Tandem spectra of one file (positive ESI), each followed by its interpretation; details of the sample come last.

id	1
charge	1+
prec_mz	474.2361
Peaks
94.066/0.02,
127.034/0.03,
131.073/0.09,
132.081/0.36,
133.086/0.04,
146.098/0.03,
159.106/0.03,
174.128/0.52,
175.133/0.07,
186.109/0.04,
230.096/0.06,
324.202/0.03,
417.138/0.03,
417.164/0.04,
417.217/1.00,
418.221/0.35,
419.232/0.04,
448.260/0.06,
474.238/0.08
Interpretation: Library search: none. No formula scored well. Low-mass fragments fit 174.128 C12H16N+, 132.081 C9H10N+. Retention 203 s.

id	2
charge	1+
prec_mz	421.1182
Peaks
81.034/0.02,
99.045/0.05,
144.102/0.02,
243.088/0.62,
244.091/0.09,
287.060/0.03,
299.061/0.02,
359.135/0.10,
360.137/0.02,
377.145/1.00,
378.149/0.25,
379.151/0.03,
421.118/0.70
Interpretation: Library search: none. Tentative formulas, best first: C18H21N4O6S+ (79% of fragment height). Retention 205 s.

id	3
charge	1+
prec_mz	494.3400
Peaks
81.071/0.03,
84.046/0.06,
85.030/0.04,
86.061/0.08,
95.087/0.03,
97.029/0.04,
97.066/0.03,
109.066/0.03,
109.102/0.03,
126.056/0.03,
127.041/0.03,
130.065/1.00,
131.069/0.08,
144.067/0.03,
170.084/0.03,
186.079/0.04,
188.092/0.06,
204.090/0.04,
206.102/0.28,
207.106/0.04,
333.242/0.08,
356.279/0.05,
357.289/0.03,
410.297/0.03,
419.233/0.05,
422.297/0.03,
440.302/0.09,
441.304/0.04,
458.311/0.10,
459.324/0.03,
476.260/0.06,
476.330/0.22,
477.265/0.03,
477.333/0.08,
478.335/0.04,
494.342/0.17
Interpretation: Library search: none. No formula scored well. Losses from the precursor: H2O to 476.330. Low-mass fragments fit 130.065 C9H8N+, 86.061 C4H8NO+. Possible markers: 130.065 (indole methylene). Retention 207 s.

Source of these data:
Organism or sample type: Zea mays
Instrument: Q-Exactive
Method: Q-Exactive LC-MS/MS
Health: healthy
Project: 3D-Maize I
